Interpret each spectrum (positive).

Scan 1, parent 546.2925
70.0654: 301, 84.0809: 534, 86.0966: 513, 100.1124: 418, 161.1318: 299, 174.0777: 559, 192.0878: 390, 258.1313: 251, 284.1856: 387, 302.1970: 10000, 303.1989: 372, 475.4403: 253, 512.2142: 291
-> By mass alone: 86.0966 C5H12N+, 84.0809 C5H10N+. Observed at 225 s.

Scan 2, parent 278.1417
58.0657: 455, 70.0653: 757, 72.0810: 698, 86.0965: 7441, 93.0697: 567 [C7H9+ (loss of C5H15NO4S)], 95.0854: 1234 [C7H11+ (loss of C5H13NO4S)], 119.0855: 4656 [C9H11+ (loss of C3H13NO4S)], 120.0808: 9619, 121.1014: 549 [C9H13+ (loss of C3H11NO4S)], 137.0959: 6860 [C9H13O+ (loss of C3H11NO3S)], 147.0803: 1389 [C10H11O+ (loss of C2H13NO3S)], 155.1067: 1395 [C9H15O2+ (loss of C3H9NO2S)], 165.0914: 4846 [C10H13O2+ (loss of C2H11NO2S)], 171.1252: 1758, 183.1017: 3135 [C10H15O3+ (loss of C2H9NOS)], 201.0936: 546 [C10H17O2S+ (loss of C2H7NO2)], 201.1112: 4321 [C10H17O4+ (loss of C2H7NS)], 202.1069: 567 [C9H16NO4+ (loss of C3H8S)], 213.9235: 1503, 215.0724: 647, 261.1152: 10000 [C12H21O4S+ (loss of NH3)], 278.1389: 2067 [C12H24NO4S+ precursor]
-> Ion formula probably C12H24NO4S+. Estimated probability 0.78. Observed at 163 s.

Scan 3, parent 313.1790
81.0701: 480 [C6H9+], 83.0856: 1152 [C6H11+], 95.0856: 1362 [C7H11+], 126.0913: 3394, 133.1011: 411 [C10H13+ (loss of C10H12O3)], 143.0854: 1375 [C11H11+ (loss of C9H14O3)], 145.1015: 945 [C11H13+ (loss of C9H12O3)], 161.0963: 1065 [C11H13O+ (loss of C9H12O2)], 173.0960: 4763 [C12H13O+ (loss of C8H12O2)], 187.1113: 896 [C13H15O+ (loss of C7H10O2)], 197.0957: 1262 [C14H13O+ (loss of C6H12O2)], 199.1116: 1152 [C14H15O+ (loss of C6H10O2)], 201.1272: 536 [C14H17O+ (loss of C6H8O2)], 211.1124: 2039 [C15H15O+ (loss of C5H10O2)], 213.1266: 948 [C15H17O+ (loss of C5H8O2)], 225.1279: 489 [C16H17O+ (loss of C4H8O2)], 259.1324: 3833 [C16H19O3+ (loss of C4H6)], 260.1351: 1131, 267.1742: 10000 [C19H23O+ (loss of CH2O2)], 268.1771: 1356, 277.1433: 2235, 278.1451: 895
-> Ion formula probably C20H25O3+. Estimated probability 0.70. Observed at 197 s.

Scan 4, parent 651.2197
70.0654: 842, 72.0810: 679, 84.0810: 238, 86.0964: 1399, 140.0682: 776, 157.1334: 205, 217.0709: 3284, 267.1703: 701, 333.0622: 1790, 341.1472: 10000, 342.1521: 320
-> By mass alone: 86.0964 C5H12N+, 72.0810 C4H10N+, 70.0654 C4H8N+. Observed at 218 s.

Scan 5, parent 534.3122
50.9841: 483, 70.0653: 3772, 72.0811: 2854, 84.0445: 659, 84.0808: 1555, 86.0965: 5625, 87.0440: 4326 [C4H7O2+], 89.0598: 5449 [C4H9O2+], 103.0390: 10000 [C4H7O3+], 120.0807: 2527, 129.1024: 1021, 133.0860: 4631 [C6H13O3+], 153.8574: 635, 177.1125: 1361 [C8H17O4+], 305.1168: 646, 346.1248: 663, 443.3016: 695, 453.6991: 656, 498.6578: 665, 517.2950: 822, 534.3130: 1453 [C22H48NO13+ precursor]
-> Ion formula probably C22H48NO13+. Estimated probability 0.54. Observed at 174 s.

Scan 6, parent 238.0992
54.9837: 437, 67.0548: 717 [C5H7+ (loss of C8H10ClNO)], 71.0497: 651 [C4H7O+ (loss of C9H10ClN)], 74.0603: 992 [C3H8NO+ (loss of C10H9Cl)], 84.0808: 2708 [C5H10N+ (loss of C8H7ClO)], 86.0965: 3564 [C5H12N+ (loss of C8H5ClO)], 125.0153: 8867 [C7H6Cl+ chlorobenzyl], 127.8798: 633, 129.1021: 1401, 179.0624: 5884 [C11H12Cl+ (loss of C2H5NO)], 207.0576: 6440 [C12H12ClO+ (loss of CH5N)], 213.1980: 623, 220.0886: 5557 [C13H15ClN+ (loss of H2O)], 226.0621: 782, 238.1001: 10000 [C13H17ClNO+ precursor]
-> Likely Ketamine, CNC1(c2ccccc2Cl)CCCCC1=O (C13H16ClNO, [M+H]+). Estimated probability 0.75. Observed at 149 s.
Candidates for C13H16ClNO [M+H]+, with the chance of each: Ketamine, CNC1(c2ccccc2Cl)CCCCC1=O, p=0.75 | 1-(2-Chloro-N-methylbenzimidoyl)cyclopentanol, CN=C(c1ccccc1Cl)C1(O)CCCC1, p=0.10 | 1-(2-chlorophenyl)-2-methyliminocyclohexan-1-ol, CN=C1CCCCC1(O)c1ccccc1Cl, p=0.05 | none of these, p=0.10

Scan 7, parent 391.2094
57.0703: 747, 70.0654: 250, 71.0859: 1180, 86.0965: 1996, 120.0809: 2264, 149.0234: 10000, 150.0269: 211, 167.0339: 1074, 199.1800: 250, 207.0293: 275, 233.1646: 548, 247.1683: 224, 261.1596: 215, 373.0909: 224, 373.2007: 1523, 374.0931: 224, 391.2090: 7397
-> Precursor loses H2O to 373.2007. By mass alone: 120.0809 C8H10N+, 86.0965 C5H12N+, 71.0859 C5H11+, 57.0703 C4H9+. Commonly read as 120.0809 (phenylalanine immonium), 86.0965 (leucine or isoleucine immonium), though other structures fit. Observed at 208 s.

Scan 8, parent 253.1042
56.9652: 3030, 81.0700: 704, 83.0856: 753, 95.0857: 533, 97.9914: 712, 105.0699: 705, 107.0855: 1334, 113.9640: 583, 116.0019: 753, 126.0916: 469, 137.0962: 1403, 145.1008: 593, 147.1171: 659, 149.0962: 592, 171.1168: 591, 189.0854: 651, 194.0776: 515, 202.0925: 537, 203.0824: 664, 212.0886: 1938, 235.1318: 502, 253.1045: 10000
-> Ion formula probably C11H18NaO5+. The call may need more than this one scan. Observed at 182 s.

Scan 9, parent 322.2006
55.0549: 463 [C4H7+], 70.0653: 890 [C4H8N+], 81.0702: 797 [C6H9+], 84.0807: 481 [C5H10N+], 86.0964: 1956 [C5H12N+], 95.0847: 432 [C7H11+], 101.0597: 559 [C5H9O2+], 119.1289: 497, 120.0805: 764 [C8H10N+], 124.0756: 424 [C7H10NO+ (loss of C11H18O3)], 126.0912: 1699 [C7H12NO+ (loss of C11H16O3)], 136.0759: 974 [C8H10NO+ (loss of C10H18O3)], 152.1076: 458 [C9H14NO+ (loss of C9H14O3)], 164.0707: 10000 [C9H10NO2+ (loss of C9H18O2)], 180.1021: 2959 [C10H14NO2+ (loss of C8H14O2)], 182.0817: 5063 [C9H12NO3+ (loss of C9H16O)], 196.0966: 732 [C10H14NO3+ (loss of C8H14O)], 198.1120: 3652 [C10H16NO3+ (loss of C8H12O)], 204.1382: 2419 [C13H18NO+ (loss of C5H10O3)], 222.1483: 662 [C13H20NO2+ (loss of C5H8O2)], 297.3507: 424, 322.2019: 8403 [C18H28NO4+ precursor]
-> C18H28NO4+; most likely C18H27NO4 as [M+H]+. No structure assigned. Estimated probability 0.72. Observed at 178 s.

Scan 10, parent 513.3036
70.0654: 8403 [C4H8N+], 72.0811: 5708 [C4H10N+], 75.9607: 446, 84.0808: 1056 [C5H10N+], 86.0964: 2268 [C5H12N+], 87.0553: 710 [C3H7N2O+], 110.0711: 655 [C5H8N3+], 140.0689: 748, 144.0703: 450, 146.0807: 483 [C6H12NO3+], 158.0923: 2166 [C6H12N3O2+], 182.7776: 452, 186.0872: 2568 [C7H12N3O3+], 226.1188: 1073 [C10H16N3O3+], 229.1549: 10000 [C11H21N2O3+], 268.1295: 617 [C12H18N3O4+], 285.1548: 2988 [C12H21N4O4+]
-> Ion formula probably C23H41N6O7+. Estimated probability 0.59. Observed at 158 s.

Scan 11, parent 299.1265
69.0701: 944 [C5H9+], 81.0700: 2859 [C6H9+], 93.0701: 1338 [C7H9+], 105.0696: 1605 [C8H9+ (loss of C10H10O4)], 107.0491: 8325 [C7H7O+ (loss of C11H12O3)], 109.1013: 1599 [C8H13+ (loss of C10H6O4)], 119.0853: 1049 [C9H11+ (loss of C9H8O4)], 121.1016: 1063 [C9H13+ (loss of C9H6O4)], 131.0858: 1405 [C10H11+ (loss of C8H8O4)], 133.0647: 10000 [C9H9O+ (loss of C9H10O3)], 133.1013: 1066 [C10H13+ (loss of C8H6O4)], 145.1009: 1420 [C11H13+ (loss of C7H6O4)], 147.1163: 1720 [C11H15+ (loss of C7H4O4)], 149.0589: 1084 [C9H9O2+ (loss of C9H10O2)], 183.1175: 1043 [C14H15+ (loss of C4H4O4)], 199.1481: 905 [C15H19+ (loss of C3O4)], 203.1433: 2864, 217.1588: 889, 245.1541: 869, 253.1951: 1508, 263.1641: 3677, 281.1534: 875
-> Ion formula probably C18H19O4+. Estimated probability 0.80. Observed at 217 s.

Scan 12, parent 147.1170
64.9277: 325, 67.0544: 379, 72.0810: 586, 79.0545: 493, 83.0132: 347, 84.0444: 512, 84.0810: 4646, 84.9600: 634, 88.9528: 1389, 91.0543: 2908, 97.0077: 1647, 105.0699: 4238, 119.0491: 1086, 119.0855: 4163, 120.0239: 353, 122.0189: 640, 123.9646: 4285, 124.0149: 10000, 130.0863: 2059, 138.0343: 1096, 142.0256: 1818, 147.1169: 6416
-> Precursor loses C2H4 to 119.0855, C3H6 to 105.0699, C4H8 to 91.0543. By mass alone: 119.0855 C9H11+, 105.0699 C8H9+, 91.0543 C7H7+. Commonly read as 91.0543 (benzyl or tropylium), though other structures fit. Observed at 202 s.

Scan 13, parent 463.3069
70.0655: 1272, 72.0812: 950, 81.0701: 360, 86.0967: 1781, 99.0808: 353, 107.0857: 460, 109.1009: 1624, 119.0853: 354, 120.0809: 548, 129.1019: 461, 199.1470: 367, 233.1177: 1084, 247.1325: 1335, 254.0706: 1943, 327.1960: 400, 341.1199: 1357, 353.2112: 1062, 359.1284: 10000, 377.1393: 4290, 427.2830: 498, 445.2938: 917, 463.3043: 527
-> By mass alone: 120.0809 C8H10N+, 109.1009 C8H13+, 86.0967 C5H12N+, 72.0812 C4H10N+, 70.0655 C4H8N+. Commonly read as 86.0967 (leucine or isoleucine immonium), though other structures fit. Observed at 190 s.

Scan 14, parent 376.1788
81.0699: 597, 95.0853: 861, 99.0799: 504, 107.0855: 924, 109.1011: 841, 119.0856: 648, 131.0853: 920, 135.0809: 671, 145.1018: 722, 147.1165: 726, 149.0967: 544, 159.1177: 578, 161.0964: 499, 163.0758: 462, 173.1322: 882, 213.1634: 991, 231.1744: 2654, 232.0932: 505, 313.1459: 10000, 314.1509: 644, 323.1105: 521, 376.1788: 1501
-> Tentative formulas, best first: C17H30NO6S+, score 0.79. If right, neutral C17H29NO6S, [M+H]+. Assuming C17H30NO6S+: main product ions: 313.1459 C16H25O4S+, 231.1744 C16H23O+, 213.1634 C16H21+, 173.1322 C13H17+, 163.0758 C10H11O2+, 161.0964 C11H13O+, 159.1177 C12H15+, 149.0967 C10H13O+, 147.1165 C11H15+, 145.1018 C11H13+, 135.0809 C9H11O+, 131.0853 C10H11+, 119.0856 C9H11+, 109.1011 C8H13+, 107.0855 C8H11+, 99.0799 C6H11O+, 95.0853 C7H11+, 81.0699 C6H9+. Observed at 218 s.

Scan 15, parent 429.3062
70.0654: 3201 [C4H8N+], 72.0810: 10000 [C4H10N+], 73.0844: 300, 84.0811: 494 [C5H10N+], 86.0964: 3433 [C5H12N+], 89.0598: 231, 116.0706: 369, 120.0806: 325, 129.1018: 409 [C6H13N2O+], 132.1016: 483 [C6H14NO2+], 133.0862: 286, 136.0754: 1072 [C8H10NO+], 171.1493: 4099 [C9H19N2O+], 173.1286: 492 [C8H17N2O2+], 199.1438: 3628 [C10H19N2O2+], 229.1547: 2498 [C11H21N2O3+], 231.1703: 2346 [C11H23N2O3+ (loss of C10H18N2O2)], 260.1959: 228, 366.2368: 240, 384.3875: 230, 389.2294: 933
-> C21H41N4O5+; most likely C21H40N4O5 as [M+H]+. No structure assigned. A better scan would help confirm this. Estimated probability 0.86. Observed at 177 s.

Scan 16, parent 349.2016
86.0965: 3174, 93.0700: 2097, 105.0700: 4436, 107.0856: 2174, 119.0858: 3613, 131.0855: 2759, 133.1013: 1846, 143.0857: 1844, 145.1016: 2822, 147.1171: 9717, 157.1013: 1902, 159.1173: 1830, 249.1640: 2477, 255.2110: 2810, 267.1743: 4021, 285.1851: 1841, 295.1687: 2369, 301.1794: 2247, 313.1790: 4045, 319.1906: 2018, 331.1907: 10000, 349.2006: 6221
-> Tentative formulas, best first: C21H25N4O+, score 0.34. Precursor loses H2O to 331.1907, CH2O to 319.1906, CH2O2 + H2O to 285.1851. By mass alone: 159.1173 C12H15+, 157.1013 C12H13+, 147.1171 C11H15+, 145.1016 C11H13+, 143.0857 C11H11+, 133.1013 C10H13+, 131.0855 C10H11+, 119.0858 C9H11+, 107.0856 C8H11+, 105.0700 C8H9+, 93.0700 C7H9+, 86.0965 C5H12N+. Commonly read as 86.0965 (leucine or isoleucine immonium), though other structures fit. Observed at 183 s.

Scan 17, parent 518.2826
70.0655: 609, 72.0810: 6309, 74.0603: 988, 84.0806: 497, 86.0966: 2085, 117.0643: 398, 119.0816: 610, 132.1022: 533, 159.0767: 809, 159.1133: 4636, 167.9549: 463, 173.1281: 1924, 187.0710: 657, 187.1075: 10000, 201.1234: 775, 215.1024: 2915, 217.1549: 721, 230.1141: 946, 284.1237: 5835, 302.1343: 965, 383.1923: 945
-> By mass alone: 132.1022 C6H14NO2+, 119.0816 C4H11N2O2+, 86.0966 C5H12N+, 74.0603 C3H8NO+, 72.0810 C4H10N+, 70.0655 C4H8N+. Commonly read as 86.0966 (leucine or isoleucine immonium), though other structures fit. Observed at 143 s.

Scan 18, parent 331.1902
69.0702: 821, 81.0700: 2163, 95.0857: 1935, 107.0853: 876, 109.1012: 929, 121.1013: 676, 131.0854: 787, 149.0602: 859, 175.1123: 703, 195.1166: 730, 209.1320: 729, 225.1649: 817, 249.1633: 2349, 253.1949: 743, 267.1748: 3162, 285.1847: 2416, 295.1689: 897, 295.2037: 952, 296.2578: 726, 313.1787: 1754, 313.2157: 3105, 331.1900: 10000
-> Precursor loses H2O to 313.1787, 2 H2O to 295.1689, CH2O2 to 285.1847, CH2O2 + H2O to 267.1748. By mass alone: 131.0854 C10H11+, 121.1013 C9H13+, 109.1012 C8H13+, 107.0853 C8H11+, 95.0857 C7H11+, 81.0700 C6H9+, 69.0702 C5H9+. Observed at 210 s.

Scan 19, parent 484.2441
70.0653: 594 [C4H8N+], 81.0699: 437 [C6H9+], 83.0856: 931 [C6H11+], 86.0965: 1285 [C5H12N+], 108.0808: 1029 [C7H10N+], 110.0713: 434 [C5H8N3+], 121.1018: 426 [C9H13+], 126.0913: 496 [C7H12NO+], 136.0757: 3733 [C8H10NO+], 140.0681: 421, 168.1021: 2778 [C9H14NO2+], 180.1021: 1378 [C10H14NO2+], 194.1055: 2637 [C10H14N2O2+•], 313.1547: 1791 [C18H21N2O3+ (loss of C8H13NO3)], 321.1807: 1516 [C17H25N2O4+ (loss of C9H9NO2)], 341.1503: 3008 [C19H21N2O4+ (loss of C7H13NO2)], 343.1322: 1282 [C23H19O3+ (loss of C3H15N3O3)], 359.1615: 3701 [C19H23N2O5+ (loss of C7H11NO)], 361.1445: 4624 [C23H21O4+ (loss of C3H13N3O2)], 379.1543: 900 [C23H23O5+ (loss of C3H11N3O)], 466.2339: 420 [C26H32N3O5+ (loss of H2O)], 484.2441: 10000 [C26H34N3O6+ precursor]
-> Ion formula probably C26H34N3O6+. A better scan would help confirm this. Estimated probability 0.89. Observed at 199 s.

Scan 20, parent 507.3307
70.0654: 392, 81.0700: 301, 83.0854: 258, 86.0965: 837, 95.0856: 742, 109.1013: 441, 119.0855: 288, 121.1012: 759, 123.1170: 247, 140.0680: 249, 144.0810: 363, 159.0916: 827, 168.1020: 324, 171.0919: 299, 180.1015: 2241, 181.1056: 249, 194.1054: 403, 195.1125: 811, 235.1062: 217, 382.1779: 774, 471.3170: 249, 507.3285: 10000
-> By mass alone: 171.0919 C11H11N2+, 159.0916 C10H11N2+, 144.0810 C10H10N+, 123.1170 C9H15+, 121.1012 C9H13+, 119.0855 C9H11+, 109.1013 C8H13+, 95.0856 C7H11+, 86.0965 C5H12N+, 83.0854 C6H11+, 81.0700 C6H9+, 70.0654 C4H8N+. Commonly read as 159.0916 (tryptophan immonium), 86.0965 (leucine or isoleucine immonium), 70.0654 (proline immonium), though other structures fit. Observed at 227 s.

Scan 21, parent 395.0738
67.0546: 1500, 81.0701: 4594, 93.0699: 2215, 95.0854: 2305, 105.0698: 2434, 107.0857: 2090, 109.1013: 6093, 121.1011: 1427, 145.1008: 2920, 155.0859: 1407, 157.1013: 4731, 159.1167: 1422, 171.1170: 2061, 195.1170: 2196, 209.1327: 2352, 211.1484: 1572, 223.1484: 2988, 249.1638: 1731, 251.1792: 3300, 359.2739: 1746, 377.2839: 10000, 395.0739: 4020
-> By mass alone: 171.1170 C13H15+, 159.1167 C12H15+, 157.1013 C12H13+, 155.0859 C12H11+, 145.1008 C11H13+, 121.1011 C9H13+, 109.1013 C8H13+, 107.0857 C8H11+, 105.0698 C8H9+, 95.0854 C7H11+, 93.0699 C7H9+, 81.0701 C6H9+, 67.0546 C5H7+. Observed at 205 s.

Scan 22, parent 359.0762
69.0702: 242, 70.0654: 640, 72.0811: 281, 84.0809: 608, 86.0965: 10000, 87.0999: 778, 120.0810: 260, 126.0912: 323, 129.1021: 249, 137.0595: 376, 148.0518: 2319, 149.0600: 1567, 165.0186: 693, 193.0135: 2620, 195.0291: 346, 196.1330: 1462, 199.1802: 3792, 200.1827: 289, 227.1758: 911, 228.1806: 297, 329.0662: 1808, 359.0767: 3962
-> Precursor loses CH2O to 329.0662. By mass alone: 86.0965 C5H12N+, 84.0809 C5H10N+, 70.0654 C4H8N+. Commonly read as 86.0965 (leucine or isoleucine immonium), though other structures fit. Observed at 180 s.

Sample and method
Species: Rattus norvegicus
Instrument: maXis
Sample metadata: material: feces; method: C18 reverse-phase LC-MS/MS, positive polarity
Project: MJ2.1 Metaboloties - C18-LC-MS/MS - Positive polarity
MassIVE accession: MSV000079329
